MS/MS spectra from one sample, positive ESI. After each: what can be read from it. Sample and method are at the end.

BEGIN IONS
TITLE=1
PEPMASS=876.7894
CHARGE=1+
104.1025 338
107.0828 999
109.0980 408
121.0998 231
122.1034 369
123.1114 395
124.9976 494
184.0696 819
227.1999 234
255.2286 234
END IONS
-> Small ions: 121.0998 C9H13+. Observed at 13.0 min. Collision energy 68.

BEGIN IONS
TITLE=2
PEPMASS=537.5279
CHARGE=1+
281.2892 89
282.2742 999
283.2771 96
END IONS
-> The ion is C34H69N2O2+. A better scan would help confirm this. Some main peaks are unassigned, so the spectrum may be mixed. Observed at 13.1 min. Collision energy 41.

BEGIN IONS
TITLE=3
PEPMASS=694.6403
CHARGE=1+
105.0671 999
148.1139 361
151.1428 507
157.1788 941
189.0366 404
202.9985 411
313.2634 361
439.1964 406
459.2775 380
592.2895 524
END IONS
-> Tentative composition C47H84NO2+. A better scan would help confirm this. Some main peaks are unassigned, so the spectrum may be mixed. Observed at 13.1 min. Collision energy 53.

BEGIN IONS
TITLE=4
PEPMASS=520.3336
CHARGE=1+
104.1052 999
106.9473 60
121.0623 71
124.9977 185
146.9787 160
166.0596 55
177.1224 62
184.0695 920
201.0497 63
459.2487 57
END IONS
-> The ion is C26H51NO7P+. A better scan would help confirm this. Observed at 13.1 min. Collision energy 39.

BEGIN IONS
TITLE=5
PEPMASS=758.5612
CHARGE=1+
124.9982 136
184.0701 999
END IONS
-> The ion is C42H81NO8P+. A better scan would help confirm this. Observed at 13.1 min. Collision energy 58.

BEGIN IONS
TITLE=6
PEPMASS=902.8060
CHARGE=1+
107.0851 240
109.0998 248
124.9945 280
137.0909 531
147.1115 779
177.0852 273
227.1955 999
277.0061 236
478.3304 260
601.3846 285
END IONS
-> The ion is C57H108NO6+. A better scan would help confirm this. Some main peaks are unassigned, so the spectrum may be mixed. Observed at 13.1 min. Collision energy 70.

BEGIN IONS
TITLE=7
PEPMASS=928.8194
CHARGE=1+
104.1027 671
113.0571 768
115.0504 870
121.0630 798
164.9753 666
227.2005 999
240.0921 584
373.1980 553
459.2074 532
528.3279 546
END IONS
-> No confident match or formula. Observed at 13.2 min. Collision energy 72.

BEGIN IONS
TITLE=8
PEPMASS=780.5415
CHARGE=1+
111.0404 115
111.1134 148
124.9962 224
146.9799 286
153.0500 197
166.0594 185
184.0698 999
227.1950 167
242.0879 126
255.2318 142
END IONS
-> Tentative composition C42H80NNaO8P+. Another ion of the same compound would help confirm this. Confidence 0.84. Observed at 13.2 min. Collision energy 60.
Annotated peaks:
- 153.0500 C6H10NaO3+
- 146.9799 C2H5NaO4P+
- 111.0404 C4H8NaO2+

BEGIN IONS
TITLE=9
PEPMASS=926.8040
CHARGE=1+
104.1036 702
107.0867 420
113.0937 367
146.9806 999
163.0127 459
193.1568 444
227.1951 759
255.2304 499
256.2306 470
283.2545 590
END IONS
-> Tentative composition C59H108NO6+. A better scan would help confirm this. Some main peaks are unassigned, so the spectrum may be mixed. Observed at 13.2 min. Collision energy 72.

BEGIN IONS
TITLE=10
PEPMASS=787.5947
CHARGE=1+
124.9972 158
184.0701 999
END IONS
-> Tentative composition C44H85NO8P+. What was isolated is the M+1 isotope of that ion. Observed at 13.2 min. Collision energy 61.

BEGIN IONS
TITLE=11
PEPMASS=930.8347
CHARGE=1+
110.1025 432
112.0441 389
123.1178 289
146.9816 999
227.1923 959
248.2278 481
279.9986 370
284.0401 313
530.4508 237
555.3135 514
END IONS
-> Tentative composition C59H110NO6+. What was isolated is the M+2 isotope of that ion. Observed at 13.2 min. Collision energy 72.

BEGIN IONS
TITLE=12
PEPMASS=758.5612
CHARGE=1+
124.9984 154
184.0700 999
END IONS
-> The ion is C42H81NO8P+. A better scan would help confirm this. Observed at 13.3 min. Collision energy 58.

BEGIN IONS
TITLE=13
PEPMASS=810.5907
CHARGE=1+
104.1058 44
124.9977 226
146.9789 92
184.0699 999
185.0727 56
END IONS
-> The ion is C46H85NO8P+. A better scan would help confirm this. Observed at 13.3 min. Collision energy 62.

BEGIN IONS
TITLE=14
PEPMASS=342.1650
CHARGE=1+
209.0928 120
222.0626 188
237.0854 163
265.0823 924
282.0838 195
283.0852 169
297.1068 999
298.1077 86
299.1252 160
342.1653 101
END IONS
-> Candidate ion formulas, none certain: C13H29NO7P+ (60% of fragment height). Neutral losses: C2H7N to 297.1068. Observed at 13.3 min. Collision energy 25.

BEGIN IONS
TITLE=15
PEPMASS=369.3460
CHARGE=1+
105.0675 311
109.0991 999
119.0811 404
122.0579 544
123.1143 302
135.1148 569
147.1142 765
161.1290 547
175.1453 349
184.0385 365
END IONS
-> Small ions: 135.1148 C10H15+. Observed at 13.4 min. Collision energy 27.

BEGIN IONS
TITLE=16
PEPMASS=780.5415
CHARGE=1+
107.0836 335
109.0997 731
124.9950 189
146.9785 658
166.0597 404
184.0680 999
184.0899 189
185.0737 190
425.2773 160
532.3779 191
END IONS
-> Tentative composition C42H80NNaO8P+. Another ion of the same compound would help confirm this. Confidence 0.72. Observed at 13.4 min. Collision energy 60.
Annotated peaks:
- 109.0997 C8H13+

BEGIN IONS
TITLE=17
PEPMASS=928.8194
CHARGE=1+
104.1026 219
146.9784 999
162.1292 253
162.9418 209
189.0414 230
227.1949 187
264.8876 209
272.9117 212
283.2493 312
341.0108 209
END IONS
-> Tentative composition C59H108NO6+. What was isolated is the M+2 isotope of that ion. Observed at 13.4 min. Collision energy 72.

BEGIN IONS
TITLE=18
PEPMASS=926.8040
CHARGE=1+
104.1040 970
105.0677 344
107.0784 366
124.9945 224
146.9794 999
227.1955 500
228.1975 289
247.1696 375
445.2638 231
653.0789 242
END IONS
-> Tentative composition C59H108NO6+. A better scan would help confirm this. Some main peaks are unassigned, so the spectrum may be mixed. Observed at 13.4 min. Collision energy 72.

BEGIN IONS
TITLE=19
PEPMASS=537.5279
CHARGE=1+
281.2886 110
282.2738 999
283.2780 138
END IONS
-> The ion is C34H69N2O2+. A better scan would help confirm this. Some main peaks are unassigned, so the spectrum may be mixed. Observed at 13.4 min. Collision energy 41.

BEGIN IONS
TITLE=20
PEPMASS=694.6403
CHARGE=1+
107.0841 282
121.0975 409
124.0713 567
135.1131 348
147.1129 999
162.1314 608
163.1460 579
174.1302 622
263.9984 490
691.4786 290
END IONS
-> Tentative composition C47H84NO2+. A better scan would help confirm this. Some main peaks are unassigned, so the spectrum may be mixed. Observed at 13.4 min. Collision energy 53.

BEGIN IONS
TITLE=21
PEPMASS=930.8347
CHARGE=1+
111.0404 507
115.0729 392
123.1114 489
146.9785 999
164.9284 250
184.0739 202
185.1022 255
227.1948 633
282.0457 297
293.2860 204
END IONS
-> Tentative composition C59H110NO6+. What was isolated is the M+2 isotope of that ion. Observed at 13.4 min. Collision energy 72.

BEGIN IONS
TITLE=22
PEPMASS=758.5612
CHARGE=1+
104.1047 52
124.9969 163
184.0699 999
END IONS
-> The ion is C42H81NO8P+. A better scan would help confirm this. Observed at 13.5 min. Collision energy 58.

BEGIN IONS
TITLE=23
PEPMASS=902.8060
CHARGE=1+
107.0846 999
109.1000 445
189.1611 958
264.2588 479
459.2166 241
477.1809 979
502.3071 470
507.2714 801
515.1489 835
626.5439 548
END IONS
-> The ion is C57H108NO6+. A better scan would help confirm this. Observed at 13.5 min. Collision energy 70.

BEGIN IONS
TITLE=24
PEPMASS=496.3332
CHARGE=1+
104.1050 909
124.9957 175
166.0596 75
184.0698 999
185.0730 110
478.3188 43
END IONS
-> The ion is C24H51NO7P+. A better scan would help confirm this. Observed at 13.5 min. Collision energy 37.

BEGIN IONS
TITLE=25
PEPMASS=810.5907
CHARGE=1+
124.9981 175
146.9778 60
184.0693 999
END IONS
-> The ion is C46H85NO8P+. A better scan would help confirm this. Observed at 13.5 min. Collision energy 62.

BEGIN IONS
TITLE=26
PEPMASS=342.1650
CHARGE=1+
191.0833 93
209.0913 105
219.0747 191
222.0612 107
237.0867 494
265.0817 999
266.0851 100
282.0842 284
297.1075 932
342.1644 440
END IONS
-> Candidate ion formulas, none certain: C13H29NO7P+ (62% of fragment height). Neutral losses: C2H7N to 297.1075. Observed at 13.5 min. Collision energy 25.

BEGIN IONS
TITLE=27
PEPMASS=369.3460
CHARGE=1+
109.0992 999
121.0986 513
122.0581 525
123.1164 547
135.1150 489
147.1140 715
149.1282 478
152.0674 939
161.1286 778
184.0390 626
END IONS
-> Small ions: 135.1150 C10H15+, 123.1164 C9H15+. Observed at 13.5 min. Collision energy 27.

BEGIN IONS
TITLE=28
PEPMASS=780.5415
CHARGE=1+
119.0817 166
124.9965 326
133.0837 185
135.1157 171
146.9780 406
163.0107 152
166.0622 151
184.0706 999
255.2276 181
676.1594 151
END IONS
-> Tentative composition C42H80NNaO8P+. Another ion of the same compound would help confirm this. Observed at 13.5 min. Collision energy 60.

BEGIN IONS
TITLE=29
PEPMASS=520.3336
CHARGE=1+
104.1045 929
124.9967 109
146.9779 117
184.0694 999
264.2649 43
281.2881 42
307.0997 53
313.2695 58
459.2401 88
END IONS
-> The ion is C26H51NO7P+. A better scan would help confirm this. Observed at 13.6 min. Collision energy 39.

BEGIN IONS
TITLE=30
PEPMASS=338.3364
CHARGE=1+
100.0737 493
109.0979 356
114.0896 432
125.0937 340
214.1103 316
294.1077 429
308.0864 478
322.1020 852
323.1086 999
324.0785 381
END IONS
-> Not annotated. Observed at 13.6 min. Collision energy 24.6.

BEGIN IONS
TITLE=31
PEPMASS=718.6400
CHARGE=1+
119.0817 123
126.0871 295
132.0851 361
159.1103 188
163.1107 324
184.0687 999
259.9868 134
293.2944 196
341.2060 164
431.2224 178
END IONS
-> Small ions: 163.1107 C11H15O+. Observed at 13.6 min. Collision energy 55.

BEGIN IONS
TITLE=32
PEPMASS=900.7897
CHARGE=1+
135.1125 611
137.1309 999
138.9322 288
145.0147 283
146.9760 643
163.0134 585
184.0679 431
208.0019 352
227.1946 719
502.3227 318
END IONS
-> The ion is C57H106NO6+. A better scan would help confirm this. Some main peaks are unassigned, so the spectrum may be mixed. Observed at 13.6 min. Collision energy 69.6.

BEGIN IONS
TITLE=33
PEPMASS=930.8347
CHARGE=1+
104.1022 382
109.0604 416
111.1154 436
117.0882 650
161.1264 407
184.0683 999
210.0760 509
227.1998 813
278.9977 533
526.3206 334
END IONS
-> Tentative composition C59H110NO6+. What was isolated is the M+2 isotope of that ion. Observed at 13.6 min. Collision energy 72.

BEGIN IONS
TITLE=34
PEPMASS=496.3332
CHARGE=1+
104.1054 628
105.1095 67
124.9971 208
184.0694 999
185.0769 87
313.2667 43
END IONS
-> The ion is C24H51NO7P+. A better scan would help confirm this. Observed at 13.7 min. Collision energy 37.

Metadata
Organism: Homo sapiens
Mass spectrometer: Agilent 6550 QTOF
Method: RPLC positive mode
Material: follicular fluid
Clinical group: unexplained infertility
This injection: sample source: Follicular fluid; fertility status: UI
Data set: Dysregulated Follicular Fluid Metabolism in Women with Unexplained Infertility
